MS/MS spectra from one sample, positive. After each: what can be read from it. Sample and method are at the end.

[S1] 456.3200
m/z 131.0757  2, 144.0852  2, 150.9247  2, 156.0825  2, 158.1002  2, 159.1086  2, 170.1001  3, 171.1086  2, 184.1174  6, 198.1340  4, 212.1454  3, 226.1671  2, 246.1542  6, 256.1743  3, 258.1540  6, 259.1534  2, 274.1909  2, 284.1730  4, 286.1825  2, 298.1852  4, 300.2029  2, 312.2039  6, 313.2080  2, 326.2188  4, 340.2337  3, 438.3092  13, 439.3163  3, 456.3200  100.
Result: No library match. Formula: undetermined. Losses from the precursor: H2O to 438.3092. Small ions: 156.0825 C11H10N+. Observed at 1.4 min.

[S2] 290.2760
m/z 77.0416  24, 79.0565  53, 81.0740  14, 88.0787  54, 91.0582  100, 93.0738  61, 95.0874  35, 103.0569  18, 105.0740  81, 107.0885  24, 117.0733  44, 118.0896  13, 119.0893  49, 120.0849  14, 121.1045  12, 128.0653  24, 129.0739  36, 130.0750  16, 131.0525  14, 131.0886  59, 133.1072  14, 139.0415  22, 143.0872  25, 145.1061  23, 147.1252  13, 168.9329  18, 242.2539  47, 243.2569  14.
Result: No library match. Formula: undetermined. Observed at 1.2 min.

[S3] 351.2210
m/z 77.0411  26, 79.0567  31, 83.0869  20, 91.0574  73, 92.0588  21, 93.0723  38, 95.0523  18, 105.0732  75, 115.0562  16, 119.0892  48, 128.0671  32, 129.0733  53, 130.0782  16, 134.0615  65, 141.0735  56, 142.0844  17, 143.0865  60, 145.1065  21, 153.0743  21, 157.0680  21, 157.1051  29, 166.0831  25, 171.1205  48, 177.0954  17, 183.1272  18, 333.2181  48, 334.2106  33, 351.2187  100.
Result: Tentative composition C20H31O5+. This scan alone may not settle the call. Much of the strong signal is not assigned to this ion. Observed at 1.4 min.

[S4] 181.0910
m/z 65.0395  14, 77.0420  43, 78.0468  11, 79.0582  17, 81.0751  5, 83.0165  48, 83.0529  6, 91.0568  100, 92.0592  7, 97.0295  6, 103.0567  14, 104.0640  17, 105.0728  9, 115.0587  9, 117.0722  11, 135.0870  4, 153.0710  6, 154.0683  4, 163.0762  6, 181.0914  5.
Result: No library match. Formula: undetermined. Observed at 1.4 min.

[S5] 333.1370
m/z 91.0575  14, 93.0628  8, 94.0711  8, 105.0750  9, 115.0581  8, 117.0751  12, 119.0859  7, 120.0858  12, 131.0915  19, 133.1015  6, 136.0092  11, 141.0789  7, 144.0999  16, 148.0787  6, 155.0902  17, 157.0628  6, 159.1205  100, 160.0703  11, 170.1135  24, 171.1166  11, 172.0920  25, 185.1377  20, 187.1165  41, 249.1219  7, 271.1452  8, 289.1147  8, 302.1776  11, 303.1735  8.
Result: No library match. Formula: undetermined. Small ions: 133.1015 C10H13+, 119.0859 C9H11+. Observed at 1.2 min.

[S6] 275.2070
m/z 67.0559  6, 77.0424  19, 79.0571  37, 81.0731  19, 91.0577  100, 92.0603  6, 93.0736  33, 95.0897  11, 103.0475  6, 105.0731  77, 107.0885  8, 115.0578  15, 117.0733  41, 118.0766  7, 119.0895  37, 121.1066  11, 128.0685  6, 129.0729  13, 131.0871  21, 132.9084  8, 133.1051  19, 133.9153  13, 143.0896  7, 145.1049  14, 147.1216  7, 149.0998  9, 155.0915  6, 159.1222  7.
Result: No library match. Formula: undetermined. Observed at 1.4 min.

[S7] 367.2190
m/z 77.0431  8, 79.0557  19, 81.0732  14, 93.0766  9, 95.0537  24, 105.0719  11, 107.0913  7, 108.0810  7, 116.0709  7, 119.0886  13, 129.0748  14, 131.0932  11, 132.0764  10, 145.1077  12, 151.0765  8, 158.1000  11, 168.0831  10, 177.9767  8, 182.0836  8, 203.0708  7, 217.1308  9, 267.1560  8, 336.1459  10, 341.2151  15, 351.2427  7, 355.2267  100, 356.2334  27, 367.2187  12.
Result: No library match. Formula: undetermined. Small ions: 116.0709 C5H10NO2+, 108.0810 C7H10N+. Observed at 1.1 min.

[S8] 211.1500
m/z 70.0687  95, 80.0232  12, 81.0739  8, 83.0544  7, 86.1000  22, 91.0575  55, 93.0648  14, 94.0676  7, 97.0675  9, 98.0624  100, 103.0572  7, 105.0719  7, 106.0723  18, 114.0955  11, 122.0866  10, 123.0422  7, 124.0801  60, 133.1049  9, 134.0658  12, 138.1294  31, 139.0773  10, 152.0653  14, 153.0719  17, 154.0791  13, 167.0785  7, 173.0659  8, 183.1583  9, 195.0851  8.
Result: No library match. Formula: undetermined. Observed at 1.2 min.

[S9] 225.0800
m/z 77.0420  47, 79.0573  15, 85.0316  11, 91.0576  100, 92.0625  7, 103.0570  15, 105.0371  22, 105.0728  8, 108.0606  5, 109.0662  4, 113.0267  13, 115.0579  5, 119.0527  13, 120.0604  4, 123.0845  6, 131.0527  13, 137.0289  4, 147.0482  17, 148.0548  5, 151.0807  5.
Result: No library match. Formula candidates: C8H17O5S+ (56% of fragment height). The first would be C8H16O5S as [M+H]+. Assuming C8H17O5S+: fragments: 151.0807 C6H15O2S+, 147.0482 C6H11O2S+, 131.0527 C6H11OS+, 119.0527 C5H11OS+, 115.0579 C6H11S+, 109.0662 C7H9O+, 105.0371 C4H9OS+, 91.0576 C4H11S+, 77.0420 C3H9S+. Observed at 1.2 min.

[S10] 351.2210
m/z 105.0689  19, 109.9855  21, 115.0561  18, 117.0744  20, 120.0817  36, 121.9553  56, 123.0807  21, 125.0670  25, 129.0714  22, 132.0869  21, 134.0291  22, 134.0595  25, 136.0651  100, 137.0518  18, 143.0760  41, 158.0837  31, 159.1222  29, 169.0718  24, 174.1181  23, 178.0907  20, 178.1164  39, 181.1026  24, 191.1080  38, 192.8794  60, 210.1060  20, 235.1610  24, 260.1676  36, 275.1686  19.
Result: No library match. Formula: undetermined. Small ions: 129.0714 C10H9+, 120.0817 C8H10N+. Commonly read as 120.0817 (phenylalanine immonium), though other structures fit. Observed at 1.2 min.

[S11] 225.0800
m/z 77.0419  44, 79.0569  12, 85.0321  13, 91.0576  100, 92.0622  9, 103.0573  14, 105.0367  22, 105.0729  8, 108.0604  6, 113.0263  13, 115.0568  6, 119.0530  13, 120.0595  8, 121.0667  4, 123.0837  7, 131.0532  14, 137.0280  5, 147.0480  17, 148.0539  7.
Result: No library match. Formula candidates: C8H17O5S+ (46% of fragment height). Observed at 1.2 min.

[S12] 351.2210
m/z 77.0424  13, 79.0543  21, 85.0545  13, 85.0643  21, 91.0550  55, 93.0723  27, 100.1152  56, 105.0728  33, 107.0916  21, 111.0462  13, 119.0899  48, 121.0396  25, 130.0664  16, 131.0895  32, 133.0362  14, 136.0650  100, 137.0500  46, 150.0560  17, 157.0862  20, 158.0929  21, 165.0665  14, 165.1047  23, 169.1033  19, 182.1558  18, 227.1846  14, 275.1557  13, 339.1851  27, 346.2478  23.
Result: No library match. Formula: undetermined. Small ions: 130.0664 C9H8N+, 91.0550 C7H7+, 79.0543 C6H7+. Commonly read as 130.0664 (indole methylene), 91.0550 (benzyl or tropylium), though other structures fit. Observed at 1.1 min.

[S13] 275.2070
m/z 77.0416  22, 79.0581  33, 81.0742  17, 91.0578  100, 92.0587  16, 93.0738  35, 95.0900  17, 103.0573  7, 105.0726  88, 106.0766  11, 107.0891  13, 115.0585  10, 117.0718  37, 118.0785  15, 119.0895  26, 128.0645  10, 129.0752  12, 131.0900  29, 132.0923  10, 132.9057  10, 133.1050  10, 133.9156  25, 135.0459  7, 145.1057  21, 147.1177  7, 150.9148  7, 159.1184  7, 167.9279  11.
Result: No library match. Formula: undetermined. Observed at 1.4 min.

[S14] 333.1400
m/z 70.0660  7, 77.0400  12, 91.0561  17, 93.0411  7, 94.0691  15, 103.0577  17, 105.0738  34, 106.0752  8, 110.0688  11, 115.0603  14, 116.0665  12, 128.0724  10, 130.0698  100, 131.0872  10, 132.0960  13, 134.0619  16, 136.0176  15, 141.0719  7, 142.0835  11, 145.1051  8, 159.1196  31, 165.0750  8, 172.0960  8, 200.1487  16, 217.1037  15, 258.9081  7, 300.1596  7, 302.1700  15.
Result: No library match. Formula: undetermined. Small ions: 131.0872 C10H11+, 70.0660 C4H8N+. Observed at 1.2 min.

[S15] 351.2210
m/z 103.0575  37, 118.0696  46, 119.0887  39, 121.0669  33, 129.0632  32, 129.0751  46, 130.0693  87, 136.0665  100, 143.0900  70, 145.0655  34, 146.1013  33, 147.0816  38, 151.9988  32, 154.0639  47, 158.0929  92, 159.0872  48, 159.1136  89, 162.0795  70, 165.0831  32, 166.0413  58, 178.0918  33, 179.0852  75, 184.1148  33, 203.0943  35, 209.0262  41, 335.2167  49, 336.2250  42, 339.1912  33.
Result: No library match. Formula: undetermined. Observed at 1.2 min.

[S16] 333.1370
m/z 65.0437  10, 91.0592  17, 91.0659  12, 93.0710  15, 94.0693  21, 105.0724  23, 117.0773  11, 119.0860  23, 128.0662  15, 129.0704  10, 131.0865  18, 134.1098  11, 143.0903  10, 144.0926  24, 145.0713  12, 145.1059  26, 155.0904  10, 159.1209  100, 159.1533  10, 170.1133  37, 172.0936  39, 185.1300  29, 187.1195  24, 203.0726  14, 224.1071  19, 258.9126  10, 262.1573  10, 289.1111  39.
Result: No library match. Formula: undetermined. Small ions: 131.0865 C10H11+, 129.0704 C10H9+, 119.0860 C9H11+, 93.0710 C7H9+. Observed at 1.2 min.

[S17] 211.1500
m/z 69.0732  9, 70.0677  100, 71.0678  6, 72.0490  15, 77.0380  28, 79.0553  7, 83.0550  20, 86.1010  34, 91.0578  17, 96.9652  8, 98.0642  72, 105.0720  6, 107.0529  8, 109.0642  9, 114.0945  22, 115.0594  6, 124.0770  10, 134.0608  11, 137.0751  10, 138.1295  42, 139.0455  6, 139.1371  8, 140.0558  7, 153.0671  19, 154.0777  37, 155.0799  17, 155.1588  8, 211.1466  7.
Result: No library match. Formula: undetermined. Small ions: 79.0553 C6H7+. Observed at 1.1 min.

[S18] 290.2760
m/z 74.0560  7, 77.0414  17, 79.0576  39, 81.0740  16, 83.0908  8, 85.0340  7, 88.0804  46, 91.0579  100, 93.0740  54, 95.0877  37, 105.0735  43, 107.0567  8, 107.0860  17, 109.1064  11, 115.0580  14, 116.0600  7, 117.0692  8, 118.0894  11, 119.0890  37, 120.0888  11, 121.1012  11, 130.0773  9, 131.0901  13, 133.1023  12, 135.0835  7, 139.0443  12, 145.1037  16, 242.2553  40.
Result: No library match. Formula: undetermined. Observed at 1.2 min.

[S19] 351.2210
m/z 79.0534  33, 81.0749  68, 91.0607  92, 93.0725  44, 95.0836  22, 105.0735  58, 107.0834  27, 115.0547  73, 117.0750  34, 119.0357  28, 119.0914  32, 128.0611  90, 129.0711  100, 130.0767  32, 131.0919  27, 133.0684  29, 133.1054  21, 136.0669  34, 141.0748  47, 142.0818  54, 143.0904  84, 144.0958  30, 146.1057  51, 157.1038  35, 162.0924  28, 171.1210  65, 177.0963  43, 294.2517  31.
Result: Tentative composition C20H31O5+. Much of the strong signal is not assigned to this ion. Observed at 1.3 min.

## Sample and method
Source: Gaeumannomyces graminis
Instrument: Xevo G2 Q-Tof
Preparation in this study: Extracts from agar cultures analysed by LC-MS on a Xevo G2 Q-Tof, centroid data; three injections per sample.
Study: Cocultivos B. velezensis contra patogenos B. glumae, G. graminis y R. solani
